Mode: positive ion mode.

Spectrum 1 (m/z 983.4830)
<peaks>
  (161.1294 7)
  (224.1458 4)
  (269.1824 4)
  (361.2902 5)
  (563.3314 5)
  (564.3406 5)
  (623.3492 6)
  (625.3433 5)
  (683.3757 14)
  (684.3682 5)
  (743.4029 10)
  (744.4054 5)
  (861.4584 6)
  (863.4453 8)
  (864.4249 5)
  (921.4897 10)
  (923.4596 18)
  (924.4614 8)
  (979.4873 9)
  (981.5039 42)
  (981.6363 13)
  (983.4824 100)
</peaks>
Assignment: Best ion formula, uncertain: C47H76NaO20+. This scan alone may not settle the call. Retention time: 6.5 min.
Peak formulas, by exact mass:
  361.2902: C27H37+
  563.3314: C33H48NaO6+
  564.3406: C33H49NaO6+•
  623.3492: C26H55O16+
  683.3757: C37H56NaO10+
  863.4453: C45H67O16+
  923.4596: C45H72NaO18+ (loss of C2H4O2)
  983.4824: precursor

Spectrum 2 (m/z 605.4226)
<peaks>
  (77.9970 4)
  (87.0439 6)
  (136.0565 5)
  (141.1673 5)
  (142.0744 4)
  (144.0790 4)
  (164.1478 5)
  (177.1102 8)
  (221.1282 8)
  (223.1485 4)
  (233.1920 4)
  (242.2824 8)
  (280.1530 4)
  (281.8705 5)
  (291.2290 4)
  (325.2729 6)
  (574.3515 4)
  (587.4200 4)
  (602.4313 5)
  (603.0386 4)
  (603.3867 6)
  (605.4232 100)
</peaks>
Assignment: Best ion formula, uncertain: C30H62NaO10+. This scan alone may not settle the call. Retention time: 6.5 min.

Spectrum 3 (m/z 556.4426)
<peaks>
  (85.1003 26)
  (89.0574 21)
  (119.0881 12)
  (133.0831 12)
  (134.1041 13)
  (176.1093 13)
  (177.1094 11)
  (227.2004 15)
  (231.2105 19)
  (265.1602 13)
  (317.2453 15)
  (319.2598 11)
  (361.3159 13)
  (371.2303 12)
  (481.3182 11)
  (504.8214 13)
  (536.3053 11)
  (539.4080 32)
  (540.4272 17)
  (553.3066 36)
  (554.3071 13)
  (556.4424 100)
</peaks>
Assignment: Best ion formula, uncertain: C28H62NO9+. This scan alone may not settle the call. Retention time: 6.5 min.

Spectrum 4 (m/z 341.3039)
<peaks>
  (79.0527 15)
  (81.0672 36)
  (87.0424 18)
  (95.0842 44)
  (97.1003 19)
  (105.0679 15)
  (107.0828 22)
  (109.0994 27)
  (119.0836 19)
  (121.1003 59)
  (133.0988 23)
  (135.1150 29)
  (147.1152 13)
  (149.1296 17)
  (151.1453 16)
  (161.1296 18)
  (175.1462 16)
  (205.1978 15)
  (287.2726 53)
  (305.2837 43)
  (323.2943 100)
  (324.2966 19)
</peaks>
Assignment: The ion is C21H41O3+. This scan alone may not settle the call. Retention time: 6.6 min.

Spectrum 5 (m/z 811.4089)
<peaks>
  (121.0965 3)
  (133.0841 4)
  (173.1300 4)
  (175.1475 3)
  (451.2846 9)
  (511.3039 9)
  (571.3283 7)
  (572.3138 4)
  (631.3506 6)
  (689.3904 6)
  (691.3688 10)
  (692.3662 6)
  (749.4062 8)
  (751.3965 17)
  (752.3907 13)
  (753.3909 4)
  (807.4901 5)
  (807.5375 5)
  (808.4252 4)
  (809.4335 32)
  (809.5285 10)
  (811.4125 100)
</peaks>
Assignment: Best ion formula, uncertain: C41H63O16+. This scan alone may not settle the call. Retention time: 6.5 min.

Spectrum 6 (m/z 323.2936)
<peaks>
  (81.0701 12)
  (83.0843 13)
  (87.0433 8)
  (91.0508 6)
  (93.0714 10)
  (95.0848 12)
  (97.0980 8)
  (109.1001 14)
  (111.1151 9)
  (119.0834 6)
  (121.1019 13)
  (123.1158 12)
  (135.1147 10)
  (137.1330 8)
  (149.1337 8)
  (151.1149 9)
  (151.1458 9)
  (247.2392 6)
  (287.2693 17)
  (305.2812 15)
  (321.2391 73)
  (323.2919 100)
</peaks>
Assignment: The ion is C21H39O2+. This scan alone may not settle the call. Retention time: 6.6 min.

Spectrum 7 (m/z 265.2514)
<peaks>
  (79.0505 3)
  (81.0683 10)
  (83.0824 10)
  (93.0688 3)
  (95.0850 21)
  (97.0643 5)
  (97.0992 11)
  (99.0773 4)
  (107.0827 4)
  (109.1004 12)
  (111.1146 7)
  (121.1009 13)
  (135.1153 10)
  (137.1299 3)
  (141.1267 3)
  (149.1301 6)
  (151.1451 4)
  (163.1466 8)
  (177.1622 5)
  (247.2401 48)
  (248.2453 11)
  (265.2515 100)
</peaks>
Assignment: The ion is C18H33O+. This scan alone may not settle the call. Retention time: 6.4 min.
Peak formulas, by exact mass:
  93.0688: C7H9+
  95.0850: C7H11+
  97.0643: C6H9O+
  109.1004: C8H13+
  121.1009: C9H13+
  141.1267: C9H17O+
  247.2401: C18H31+ (loss of H2O)
  265.2515: precursor

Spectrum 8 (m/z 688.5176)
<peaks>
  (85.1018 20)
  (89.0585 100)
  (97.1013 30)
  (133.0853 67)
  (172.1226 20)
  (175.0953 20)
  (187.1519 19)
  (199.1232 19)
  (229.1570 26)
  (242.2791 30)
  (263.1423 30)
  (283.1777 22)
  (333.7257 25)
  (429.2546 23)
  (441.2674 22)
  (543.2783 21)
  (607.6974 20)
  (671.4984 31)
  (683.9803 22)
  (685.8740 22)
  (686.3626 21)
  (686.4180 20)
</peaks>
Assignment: The ion is C34H74NO12+. This scan alone may not settle the call. Retention time: 6.5 min.

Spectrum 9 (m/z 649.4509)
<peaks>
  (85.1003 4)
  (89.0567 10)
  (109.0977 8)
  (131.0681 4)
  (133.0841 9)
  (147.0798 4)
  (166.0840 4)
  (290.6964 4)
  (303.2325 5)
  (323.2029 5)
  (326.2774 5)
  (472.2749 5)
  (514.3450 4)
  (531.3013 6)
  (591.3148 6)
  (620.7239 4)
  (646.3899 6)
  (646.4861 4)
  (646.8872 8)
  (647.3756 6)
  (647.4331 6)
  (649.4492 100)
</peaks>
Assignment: Best ion formula, uncertain: C32H66NaO11+. This scan alone may not settle the call. Retention time: 6.5 min.

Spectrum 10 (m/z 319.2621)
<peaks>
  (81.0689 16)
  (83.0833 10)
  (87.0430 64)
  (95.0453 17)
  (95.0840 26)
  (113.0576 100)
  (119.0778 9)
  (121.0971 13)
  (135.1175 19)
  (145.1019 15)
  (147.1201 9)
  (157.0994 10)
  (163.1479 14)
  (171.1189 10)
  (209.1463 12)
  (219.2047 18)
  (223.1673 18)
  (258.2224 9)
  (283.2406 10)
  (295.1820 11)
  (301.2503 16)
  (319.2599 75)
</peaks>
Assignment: Losses from the precursor: H2O to 301.2503. Low-mass fragments fit 163.1479 C12H19+, 135.1175 C10H15+, 87.0430 C4H7O2+, 81.0689 C6H9+. Retention time: 6.5 min.

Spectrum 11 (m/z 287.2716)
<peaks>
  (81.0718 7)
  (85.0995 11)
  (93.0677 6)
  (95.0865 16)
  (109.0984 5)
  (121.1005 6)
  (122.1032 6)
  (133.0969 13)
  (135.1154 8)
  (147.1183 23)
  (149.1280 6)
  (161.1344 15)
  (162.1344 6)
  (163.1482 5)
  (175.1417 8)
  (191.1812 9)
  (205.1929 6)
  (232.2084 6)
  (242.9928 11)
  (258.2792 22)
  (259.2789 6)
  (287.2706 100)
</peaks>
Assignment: The ion is C21H35+. This scan alone may not settle the call. Retention time: 6.6 min.

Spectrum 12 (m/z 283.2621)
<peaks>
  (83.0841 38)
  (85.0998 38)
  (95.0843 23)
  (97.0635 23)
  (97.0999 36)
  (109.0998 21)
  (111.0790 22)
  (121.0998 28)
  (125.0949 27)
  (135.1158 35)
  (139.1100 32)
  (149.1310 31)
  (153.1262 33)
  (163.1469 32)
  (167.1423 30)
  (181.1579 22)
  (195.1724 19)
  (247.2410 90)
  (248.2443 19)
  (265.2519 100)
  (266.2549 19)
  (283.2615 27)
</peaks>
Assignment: The ion is C18H35O2+. This scan alone may not settle the call. Retention time: 6.4 min.
Peak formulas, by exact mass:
  95.0843: C7H11+
  97.0999: C7H13+
  125.0949: C8H13O+
  135.1158: C10H15+
  153.1262: C10H17O+
  167.1423: C11H19O+
  181.1579: C12H21O+
  247.2410: C18H31+ (loss of 2 H2O)
  265.2519: C18H33O+ (loss of H2O)
  283.2615: precursor

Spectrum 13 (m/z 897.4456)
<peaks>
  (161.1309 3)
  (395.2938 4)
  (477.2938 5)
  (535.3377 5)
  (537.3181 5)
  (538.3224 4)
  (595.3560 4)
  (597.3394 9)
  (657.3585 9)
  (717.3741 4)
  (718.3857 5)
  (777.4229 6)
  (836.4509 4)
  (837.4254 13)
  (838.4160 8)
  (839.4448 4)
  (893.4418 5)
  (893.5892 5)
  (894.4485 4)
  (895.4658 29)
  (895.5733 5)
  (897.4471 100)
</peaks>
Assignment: Best ion formula, uncertain: C43H70NaO18+. This scan alone may not settle the call. Retention time: 6.5 min.
Peak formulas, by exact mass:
  395.2938: C27H39O2+
  477.2938: C29H42NaO4+
  535.3377: C32H48NaO5+
  537.3181: C31H46NaO6+
  538.3224: C31H47NaO6+•
  595.3560: C34H52NaO7+
  597.3394: C33H50NaO8+
  657.3585: C35H54NaO10+
  718.3857: C37H59NaO12+•
  836.4509: C42H69NaO15+•
  839.4448: C43H67O16+ (loss of H3NaO2)
  897.4471: precursor

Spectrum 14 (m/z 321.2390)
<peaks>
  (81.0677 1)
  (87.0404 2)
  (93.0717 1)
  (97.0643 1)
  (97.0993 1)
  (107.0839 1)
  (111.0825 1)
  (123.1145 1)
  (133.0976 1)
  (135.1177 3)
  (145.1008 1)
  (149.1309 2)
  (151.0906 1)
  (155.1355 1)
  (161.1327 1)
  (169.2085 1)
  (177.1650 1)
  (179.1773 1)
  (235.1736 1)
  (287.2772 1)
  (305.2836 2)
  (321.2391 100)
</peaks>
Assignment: Best ion formula, uncertain: C18H34NaO3+. This scan alone may not settle the call. Retention time: 6.6 min.

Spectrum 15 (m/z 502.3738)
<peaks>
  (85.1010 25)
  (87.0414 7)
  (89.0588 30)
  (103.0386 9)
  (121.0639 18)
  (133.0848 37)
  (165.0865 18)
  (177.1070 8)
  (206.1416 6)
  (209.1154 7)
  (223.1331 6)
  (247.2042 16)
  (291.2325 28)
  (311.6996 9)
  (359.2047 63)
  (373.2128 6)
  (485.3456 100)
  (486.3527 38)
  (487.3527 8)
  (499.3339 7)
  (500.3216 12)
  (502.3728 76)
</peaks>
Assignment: Best ion formula, uncertain: C27H52NO7+. Retention time: 6.4 min.
Peak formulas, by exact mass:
  85.1010: C6H13+
  103.0386: C4H7O3+
  121.0639: C8H9O+
  223.1331: C13H19O3+
  247.2042: C17H27O+
  359.2047: C18H31O7+
  485.3456: C27H49O7+ (loss of NH3)
  502.3728: precursor
Chance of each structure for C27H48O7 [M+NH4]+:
  CCCCCCCCCc1ccc(OCCOCCOCCOCCOCCOCCO)cc1 (37%)
  CCCCCCCCCc1ccccc1OCCOCCOCCOCCOCCOCCO (31%)
  something else (32%)

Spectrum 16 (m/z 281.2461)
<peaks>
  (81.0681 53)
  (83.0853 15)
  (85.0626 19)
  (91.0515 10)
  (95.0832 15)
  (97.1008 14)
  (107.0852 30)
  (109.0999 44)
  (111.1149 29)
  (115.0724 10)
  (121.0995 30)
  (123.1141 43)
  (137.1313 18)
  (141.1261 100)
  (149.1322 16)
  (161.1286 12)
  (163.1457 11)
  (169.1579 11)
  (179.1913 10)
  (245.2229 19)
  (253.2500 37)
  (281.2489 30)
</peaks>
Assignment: The ion is C18H33O2+. This scan alone may not settle the call. Retention time: 6.6 min.

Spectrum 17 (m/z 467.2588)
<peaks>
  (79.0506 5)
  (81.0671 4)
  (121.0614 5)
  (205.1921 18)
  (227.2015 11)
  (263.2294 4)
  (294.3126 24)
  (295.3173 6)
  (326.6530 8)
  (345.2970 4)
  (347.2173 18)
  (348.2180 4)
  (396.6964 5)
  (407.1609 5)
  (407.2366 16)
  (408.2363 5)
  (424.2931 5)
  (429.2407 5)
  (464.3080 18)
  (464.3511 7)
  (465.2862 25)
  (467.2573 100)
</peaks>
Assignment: Best ion formula, uncertain: C23H40NaO8+. This scan alone may not settle the call. Retention time: 6.5 min.

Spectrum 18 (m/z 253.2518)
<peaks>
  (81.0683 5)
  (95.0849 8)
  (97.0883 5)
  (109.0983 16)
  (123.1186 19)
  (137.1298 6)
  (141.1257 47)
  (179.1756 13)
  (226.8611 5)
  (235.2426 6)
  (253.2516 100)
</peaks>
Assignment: Best ion formula, uncertain: C17H33O+. This scan alone may not settle the call. Retention time: 6.6 min.

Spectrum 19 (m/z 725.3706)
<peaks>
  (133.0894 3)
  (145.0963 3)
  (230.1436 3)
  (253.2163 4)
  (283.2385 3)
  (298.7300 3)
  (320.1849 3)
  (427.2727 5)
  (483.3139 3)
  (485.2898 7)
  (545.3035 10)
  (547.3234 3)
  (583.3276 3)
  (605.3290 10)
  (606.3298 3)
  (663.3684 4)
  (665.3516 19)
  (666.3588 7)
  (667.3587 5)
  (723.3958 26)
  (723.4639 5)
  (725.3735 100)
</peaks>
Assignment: Best ion formula, uncertain: C35H58NaO14+. This scan alone may not settle the call. Retention time: 6.5 min.

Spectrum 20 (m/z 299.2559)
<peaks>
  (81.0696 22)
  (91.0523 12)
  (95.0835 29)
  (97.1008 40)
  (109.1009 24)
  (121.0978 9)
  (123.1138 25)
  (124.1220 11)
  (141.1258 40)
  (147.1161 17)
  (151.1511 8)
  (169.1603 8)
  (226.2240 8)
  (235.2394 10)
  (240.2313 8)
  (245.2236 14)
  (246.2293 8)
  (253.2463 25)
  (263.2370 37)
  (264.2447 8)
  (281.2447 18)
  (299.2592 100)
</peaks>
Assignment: The ion is C18H35O3+. This scan alone may not settle the call. Retention time: 6.6 min.

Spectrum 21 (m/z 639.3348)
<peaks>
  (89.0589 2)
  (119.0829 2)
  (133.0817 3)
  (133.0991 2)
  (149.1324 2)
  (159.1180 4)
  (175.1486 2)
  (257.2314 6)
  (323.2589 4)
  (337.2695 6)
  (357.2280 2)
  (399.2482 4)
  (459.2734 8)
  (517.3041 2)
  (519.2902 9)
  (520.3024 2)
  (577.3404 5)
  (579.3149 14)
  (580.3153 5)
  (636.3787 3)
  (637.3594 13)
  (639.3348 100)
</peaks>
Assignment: Best ion formula, uncertain: C31H52NaO12+. This scan alone may not settle the call. Retention time: 6.5 min.

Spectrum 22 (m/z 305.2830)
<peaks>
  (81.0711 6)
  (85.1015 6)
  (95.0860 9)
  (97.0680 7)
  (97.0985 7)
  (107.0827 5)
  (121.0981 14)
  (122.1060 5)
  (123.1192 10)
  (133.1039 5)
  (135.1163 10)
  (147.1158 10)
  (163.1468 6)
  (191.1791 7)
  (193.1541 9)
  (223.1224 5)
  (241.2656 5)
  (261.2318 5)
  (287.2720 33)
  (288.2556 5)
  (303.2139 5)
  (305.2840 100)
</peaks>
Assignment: The ion is C21H37O+. Retention time: 6.6 min.

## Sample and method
Organism: Homo sapiens
MS platform: maXis
Preparation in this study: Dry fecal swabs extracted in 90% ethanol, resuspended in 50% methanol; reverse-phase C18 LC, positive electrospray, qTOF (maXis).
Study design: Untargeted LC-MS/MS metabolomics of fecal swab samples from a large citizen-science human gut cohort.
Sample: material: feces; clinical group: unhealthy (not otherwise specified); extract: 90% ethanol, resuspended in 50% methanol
Study: AmericanGut3K dataset
